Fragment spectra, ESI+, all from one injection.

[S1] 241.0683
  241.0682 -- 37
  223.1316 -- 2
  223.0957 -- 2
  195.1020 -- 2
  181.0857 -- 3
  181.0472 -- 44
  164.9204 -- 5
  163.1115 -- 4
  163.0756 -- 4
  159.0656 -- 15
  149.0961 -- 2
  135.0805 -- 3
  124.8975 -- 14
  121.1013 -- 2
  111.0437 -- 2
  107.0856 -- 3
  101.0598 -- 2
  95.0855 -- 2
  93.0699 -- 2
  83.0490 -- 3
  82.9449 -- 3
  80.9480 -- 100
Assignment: The ion is C9H14NaO6+. Much of the strong signal is not assigned to this ion. It comes off at 36 s.

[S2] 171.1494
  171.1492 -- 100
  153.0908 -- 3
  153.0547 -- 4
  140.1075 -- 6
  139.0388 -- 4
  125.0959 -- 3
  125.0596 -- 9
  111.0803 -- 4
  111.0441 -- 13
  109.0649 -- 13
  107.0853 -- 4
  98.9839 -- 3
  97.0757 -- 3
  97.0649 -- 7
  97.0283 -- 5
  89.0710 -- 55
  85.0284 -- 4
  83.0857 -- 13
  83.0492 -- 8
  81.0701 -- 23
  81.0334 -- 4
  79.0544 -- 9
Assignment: Likely formula C9H18N2O ([M+H]+, ion C9H19N2O+). Confidence 0.88. It comes off at 38 s.
Peak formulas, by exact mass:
m/z 171.1492 precursor
m/z 140.1075 C8H14NO+ (loss of CH5N)
m/z 125.0959 C8H13O+ (loss of CH6N2)
m/z 111.0803 C7H11O+ (loss of C2H8N2)
m/z 107.0853 C8H11+ (loss of CH8N2O)
m/z 97.0757 C5H9N2+ (loss of C4H10O)
m/z 97.0649 C6H9O+ (loss of C3H10N2)
m/z 89.0710 C3H9N2O+ (loss of C6H10)
m/z 83.0857 C6H11+ (loss of C3H8N2O)
m/z 83.0492 C5H7O+ (loss of C4H12N2)
m/z 81.0701 C6H9+ (loss of C3H10N2O)
m/z 81.0334 C5H5O+ (loss of C4H14N2)
m/z 79.0544 C6H7+ (loss of C3H12N2O)

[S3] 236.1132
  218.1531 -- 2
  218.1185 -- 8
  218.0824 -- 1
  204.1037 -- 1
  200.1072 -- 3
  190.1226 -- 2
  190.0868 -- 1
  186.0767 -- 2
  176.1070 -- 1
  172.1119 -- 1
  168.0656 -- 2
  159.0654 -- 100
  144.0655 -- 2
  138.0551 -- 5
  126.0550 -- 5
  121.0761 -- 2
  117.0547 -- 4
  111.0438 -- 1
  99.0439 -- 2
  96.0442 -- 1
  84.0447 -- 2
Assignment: Likely triacetin, CC(=O)OCC(COC(C)=O)OC(C)=O (C9H14O6, [M+NH4]+). Confidence 0.81. It comes off at 43 s.
Ranked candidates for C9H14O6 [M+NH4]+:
triacetin, CC(=O)OCC(COC(C)=O)OC(C)=O 81%
1,1-diacetyloxypropan-2-yl acetate, CC(=O)OC(C)C(OC(C)=O)OC(C)=O 4%
something else 15%
Peak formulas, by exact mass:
m/z 159.0654 C7H11O4+ (loss of C2H7NO2)

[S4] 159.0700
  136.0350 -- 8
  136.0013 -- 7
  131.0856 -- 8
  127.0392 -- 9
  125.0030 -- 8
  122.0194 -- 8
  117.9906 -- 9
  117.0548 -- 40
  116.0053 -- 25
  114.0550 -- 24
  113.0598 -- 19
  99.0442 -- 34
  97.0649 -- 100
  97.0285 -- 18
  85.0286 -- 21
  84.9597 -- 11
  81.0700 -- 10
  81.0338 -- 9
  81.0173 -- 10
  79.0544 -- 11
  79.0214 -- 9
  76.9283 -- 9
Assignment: Likely inorganic or metal-containing ion. This scan alone may not settle the call. Confidence 0.78. It comes off at 43 s.

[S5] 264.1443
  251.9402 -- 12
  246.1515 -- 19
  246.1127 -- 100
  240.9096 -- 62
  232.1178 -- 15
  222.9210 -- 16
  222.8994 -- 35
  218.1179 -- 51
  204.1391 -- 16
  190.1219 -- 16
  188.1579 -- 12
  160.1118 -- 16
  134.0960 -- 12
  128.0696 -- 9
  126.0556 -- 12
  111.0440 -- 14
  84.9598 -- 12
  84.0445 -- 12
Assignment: The ion is C11H22NO6+. This scan alone may not settle the call. It comes off at 45 s.

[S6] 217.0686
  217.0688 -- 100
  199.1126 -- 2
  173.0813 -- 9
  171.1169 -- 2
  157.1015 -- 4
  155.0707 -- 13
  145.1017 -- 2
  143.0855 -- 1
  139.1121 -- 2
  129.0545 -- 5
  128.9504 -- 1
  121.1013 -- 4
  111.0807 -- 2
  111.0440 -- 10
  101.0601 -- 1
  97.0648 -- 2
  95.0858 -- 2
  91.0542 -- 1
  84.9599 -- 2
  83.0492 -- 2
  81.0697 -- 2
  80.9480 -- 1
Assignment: Best ion formula, uncertain: C7H14NaO6+. This scan alone may not settle the call. It comes off at 47 s.

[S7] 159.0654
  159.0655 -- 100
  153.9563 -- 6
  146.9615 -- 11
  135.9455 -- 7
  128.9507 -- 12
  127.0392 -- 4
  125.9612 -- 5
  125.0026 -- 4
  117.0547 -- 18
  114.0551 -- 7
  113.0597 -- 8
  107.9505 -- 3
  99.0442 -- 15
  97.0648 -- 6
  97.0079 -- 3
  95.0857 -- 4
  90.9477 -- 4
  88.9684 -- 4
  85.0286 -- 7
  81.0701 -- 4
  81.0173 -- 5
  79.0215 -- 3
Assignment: The ion is C7H11O4+. May be an in-source fragment. It comes off at 48 s.

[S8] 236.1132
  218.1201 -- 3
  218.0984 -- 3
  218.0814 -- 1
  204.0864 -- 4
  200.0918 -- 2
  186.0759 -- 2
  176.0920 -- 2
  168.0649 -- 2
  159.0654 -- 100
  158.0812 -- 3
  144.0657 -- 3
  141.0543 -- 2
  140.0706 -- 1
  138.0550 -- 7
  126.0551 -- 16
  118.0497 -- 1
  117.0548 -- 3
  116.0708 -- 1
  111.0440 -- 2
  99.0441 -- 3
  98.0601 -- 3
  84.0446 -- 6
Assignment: Likely triacetin, CC(=O)OCC(COC(C)=O)OC(C)=O (C9H14O6, [M+NH4]+). Confidence 0.77. It comes off at 54 s.
Ranked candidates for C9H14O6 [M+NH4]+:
triacetin, CC(=O)OCC(COC(C)=O)OC(C)=O 77%
1,1-diacetyloxypropan-2-yl acetate, CC(=O)OC(C)C(OC(C)=O)OC(C)=O 4%
something else 19%
Peak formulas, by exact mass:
m/z 159.0654 C7H11O4+ (loss of C2H7NO2)

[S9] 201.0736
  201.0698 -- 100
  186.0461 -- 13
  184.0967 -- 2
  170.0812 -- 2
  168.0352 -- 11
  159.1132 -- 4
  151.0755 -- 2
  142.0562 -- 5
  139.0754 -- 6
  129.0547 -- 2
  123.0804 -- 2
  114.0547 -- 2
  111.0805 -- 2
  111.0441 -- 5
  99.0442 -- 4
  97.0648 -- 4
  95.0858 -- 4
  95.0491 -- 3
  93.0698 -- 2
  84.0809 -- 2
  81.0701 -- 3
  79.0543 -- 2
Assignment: By mass alone: 129.0547 C6H9O3+. It comes off at 58 s.

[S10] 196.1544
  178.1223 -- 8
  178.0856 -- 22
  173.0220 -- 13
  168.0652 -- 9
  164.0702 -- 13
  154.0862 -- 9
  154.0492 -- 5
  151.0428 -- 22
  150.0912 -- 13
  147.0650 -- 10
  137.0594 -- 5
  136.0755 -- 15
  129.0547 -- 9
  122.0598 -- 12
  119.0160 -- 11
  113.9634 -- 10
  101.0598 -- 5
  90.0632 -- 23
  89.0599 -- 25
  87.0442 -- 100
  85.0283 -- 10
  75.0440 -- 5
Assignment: Best ion formula, uncertain: C8H22NO4+. This scan alone may not settle the call. It comes off at 64 s.

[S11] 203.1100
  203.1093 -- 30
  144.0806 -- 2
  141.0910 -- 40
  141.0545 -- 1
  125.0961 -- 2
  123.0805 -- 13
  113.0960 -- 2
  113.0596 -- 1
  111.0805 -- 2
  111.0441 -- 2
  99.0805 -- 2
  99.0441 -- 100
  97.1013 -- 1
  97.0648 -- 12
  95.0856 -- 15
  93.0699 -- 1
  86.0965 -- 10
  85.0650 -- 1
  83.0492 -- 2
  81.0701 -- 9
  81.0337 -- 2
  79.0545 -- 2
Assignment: By mass alone: 141.0910 C8H13O2+, 99.0441 C5H7O2+, 97.0648 C6H9O+, 95.0856 C7H11+, 81.0701 C6H9+. It comes off at 65 s.

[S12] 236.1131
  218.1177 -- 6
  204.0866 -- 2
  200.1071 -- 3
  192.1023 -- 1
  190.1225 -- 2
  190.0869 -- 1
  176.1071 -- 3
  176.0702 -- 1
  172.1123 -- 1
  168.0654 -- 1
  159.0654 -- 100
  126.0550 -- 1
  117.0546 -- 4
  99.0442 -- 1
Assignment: Likely triacetin, CC(=O)OCC(COC(C)=O)OC(C)=O (C9H14O6, [M+NH4]+). Confidence 0.82. It comes off at 65 s.
Ranked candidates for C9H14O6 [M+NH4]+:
triacetin, CC(=O)OCC(COC(C)=O)OC(C)=O 82%
1,1-diacetyloxypropan-2-yl acetate, CC(=O)OC(C)C(OC(C)=O)OC(C)=O 4%
something else 14%
Peak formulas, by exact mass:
m/z 159.0654 C7H11O4+ (loss of C2H7NO2)
m/z 117.0546 C5H9O3+

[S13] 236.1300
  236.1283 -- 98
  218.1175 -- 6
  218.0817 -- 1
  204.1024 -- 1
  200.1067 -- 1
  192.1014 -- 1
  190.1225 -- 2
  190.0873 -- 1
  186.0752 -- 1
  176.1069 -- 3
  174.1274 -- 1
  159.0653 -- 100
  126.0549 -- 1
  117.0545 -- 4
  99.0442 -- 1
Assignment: Best ion formula, uncertain: C13H18NO3+. It comes off at 68 s.

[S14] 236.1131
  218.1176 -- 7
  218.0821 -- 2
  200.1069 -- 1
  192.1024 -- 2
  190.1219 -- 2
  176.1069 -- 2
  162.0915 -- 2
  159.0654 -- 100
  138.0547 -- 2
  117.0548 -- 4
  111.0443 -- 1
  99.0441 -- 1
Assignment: Likely triacetin, CC(=O)OCC(COC(C)=O)OC(C)=O (C9H14O6, [M+NH4]+). Confidence 0.82. It comes off at 71 s.
Ranked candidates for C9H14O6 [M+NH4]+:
triacetin, CC(=O)OCC(COC(C)=O)OC(C)=O 82%
1,1-diacetyloxypropan-2-yl acetate, CC(=O)OC(C)C(OC(C)=O)OC(C)=O 4%
something else 14%
Peak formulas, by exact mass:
m/z 159.0654 C7H11O4+ (loss of C2H7NO2)
m/z 117.0548 C5H9O3+

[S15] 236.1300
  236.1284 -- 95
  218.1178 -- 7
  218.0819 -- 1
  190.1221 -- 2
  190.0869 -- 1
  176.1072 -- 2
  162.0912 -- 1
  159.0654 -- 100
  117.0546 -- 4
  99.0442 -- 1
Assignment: Best ion formula, uncertain: C13H18NO3+. It comes off at 74 s.

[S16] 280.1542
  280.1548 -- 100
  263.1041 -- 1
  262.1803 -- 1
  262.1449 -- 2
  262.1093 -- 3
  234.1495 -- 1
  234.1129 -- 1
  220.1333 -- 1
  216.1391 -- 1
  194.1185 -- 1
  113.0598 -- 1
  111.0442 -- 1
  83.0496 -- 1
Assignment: The ion is C15H22NO4+. Confidence 0.99. It comes off at 75 s.
Peak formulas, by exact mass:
m/z 280.1548 precursor
m/z 262.1449 C15H20NO3+ (loss of H2O)
m/z 234.1495 C14H20NO2+ (loss of CH2O2)
m/z 234.1129 C13H16NO3+ (loss of C2H6O)
m/z 220.1333 C13H18NO2+ (loss of C2H4O2)
m/z 216.1391 C14H18NO+ (loss of CH2O2 + H2O)
m/z 194.1185 C11H16NO2+ (loss of C4H6O2)
m/z 113.0598 C6H9O2+
m/z 111.0442 C6H7O2+
m/z 83.0496 C5H7O+

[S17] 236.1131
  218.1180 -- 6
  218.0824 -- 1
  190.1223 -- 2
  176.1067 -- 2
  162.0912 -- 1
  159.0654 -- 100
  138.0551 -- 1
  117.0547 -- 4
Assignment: Likely triacetin, CC(=O)OCC(COC(C)=O)OC(C)=O (C9H14O6, [M+NH4]+). Confidence 0.82. It comes off at 77 s.
Ranked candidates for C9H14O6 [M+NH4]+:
triacetin, CC(=O)OCC(COC(C)=O)OC(C)=O 82%
1,1-diacetyloxypropan-2-yl acetate, CC(=O)OC(C)C(OC(C)=O)OC(C)=O 4%
something else 14%
Peak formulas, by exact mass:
m/z 159.0654 C7H11O4+ (loss of C2H7NO2)

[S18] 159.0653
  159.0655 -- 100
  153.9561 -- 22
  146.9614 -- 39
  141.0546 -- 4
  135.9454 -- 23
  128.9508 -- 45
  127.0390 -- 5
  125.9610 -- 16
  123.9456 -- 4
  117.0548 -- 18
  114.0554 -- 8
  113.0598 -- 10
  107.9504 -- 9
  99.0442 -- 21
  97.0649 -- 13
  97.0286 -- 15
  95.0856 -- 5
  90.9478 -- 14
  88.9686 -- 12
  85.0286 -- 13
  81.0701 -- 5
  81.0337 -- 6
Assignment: The ion is C7H11O4+. May be an in-source fragment. It comes off at 77 s.

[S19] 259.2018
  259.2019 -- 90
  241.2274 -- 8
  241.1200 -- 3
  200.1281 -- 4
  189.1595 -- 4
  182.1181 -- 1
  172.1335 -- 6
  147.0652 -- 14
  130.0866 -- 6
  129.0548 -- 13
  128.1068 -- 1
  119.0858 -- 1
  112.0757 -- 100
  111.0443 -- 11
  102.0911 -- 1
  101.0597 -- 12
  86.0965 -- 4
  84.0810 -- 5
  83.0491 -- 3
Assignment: Best ion formula, uncertain: C13H27N2O3+. Confidence 0.84. It comes off at 78 s.
Peak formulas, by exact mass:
m/z 259.2019 precursor
m/z 189.1595 C9H21N2O2+ (loss of C4H6O)
m/z 172.1335 C9H18NO2+ (loss of C4H9NO)
m/z 130.0866 C6H12NO2+
m/z 129.0548 C6H9O3+
m/z 112.0757 C6H10NO+
m/z 111.0443 C6H7O2+
m/z 101.0597 C5H9O2+
m/z 84.0810 C5H10N+

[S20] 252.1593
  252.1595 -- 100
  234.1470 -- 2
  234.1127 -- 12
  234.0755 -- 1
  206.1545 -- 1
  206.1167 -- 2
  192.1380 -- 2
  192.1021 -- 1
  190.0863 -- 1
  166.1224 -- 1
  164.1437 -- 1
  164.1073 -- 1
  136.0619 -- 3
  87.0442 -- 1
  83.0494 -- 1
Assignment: Best ion formula, uncertain: C14H22NO3+. It comes off at 79 s.

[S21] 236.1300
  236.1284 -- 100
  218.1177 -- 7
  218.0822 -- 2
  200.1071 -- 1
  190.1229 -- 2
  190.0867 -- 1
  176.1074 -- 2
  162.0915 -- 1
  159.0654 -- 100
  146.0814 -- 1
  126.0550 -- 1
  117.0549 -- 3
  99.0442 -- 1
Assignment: Best ion formula, uncertain: C13H18NO3+. It comes off at 80 s.

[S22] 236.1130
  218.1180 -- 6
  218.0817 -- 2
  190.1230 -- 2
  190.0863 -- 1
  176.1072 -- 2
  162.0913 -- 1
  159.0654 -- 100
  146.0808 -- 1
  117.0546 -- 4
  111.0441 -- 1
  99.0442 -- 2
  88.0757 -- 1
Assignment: Likely triacetin, CC(=O)OCC(COC(C)=O)OC(C)=O (C9H14O6, [M+NH4]+). Confidence 0.82. It comes off at 82 s.
Ranked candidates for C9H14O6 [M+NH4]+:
triacetin, CC(=O)OCC(COC(C)=O)OC(C)=O 82%
1,1-diacetyloxypropan-2-yl acetate, CC(=O)OC(C)C(OC(C)=O)OC(C)=O 4%
something else 14%
Peak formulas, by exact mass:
m/z 159.0654 C7H11O4+ (loss of C2H7NO2)

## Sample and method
Source given for the study: environmental samples
MS platform: Q Exactive
Preparation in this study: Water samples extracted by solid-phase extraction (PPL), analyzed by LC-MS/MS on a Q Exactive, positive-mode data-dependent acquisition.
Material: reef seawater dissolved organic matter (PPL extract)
Extract: solid-phase extraction (PPL)
Setting: coral reef, Moorea
Study: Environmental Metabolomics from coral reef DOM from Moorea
